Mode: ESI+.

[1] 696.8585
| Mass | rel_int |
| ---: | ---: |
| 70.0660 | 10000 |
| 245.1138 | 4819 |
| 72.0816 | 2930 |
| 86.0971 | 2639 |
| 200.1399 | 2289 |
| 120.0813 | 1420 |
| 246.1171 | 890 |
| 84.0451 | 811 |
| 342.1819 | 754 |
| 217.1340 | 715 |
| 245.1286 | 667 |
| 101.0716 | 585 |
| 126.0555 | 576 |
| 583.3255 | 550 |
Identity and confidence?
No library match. Formula: undetermined. Small ions: 126.0555 C6H8NO2+, 120.0813 C8H10N+, 101.0716 C4H9N2O+, 86.0971 C5H12N+, 84.0451 C4H6NO+. Often a marker: 86.0971 (leucine or isoleucine immonium); isomers are possible. Retention 739 s.

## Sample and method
Organism or sample type: Pseudomonas fluorescens
Mass spectrometer: Q Exactive
Preparation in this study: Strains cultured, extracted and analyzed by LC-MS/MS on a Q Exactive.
Strain: Pf3
Title: Tiny Earth JGI strains Batch 1
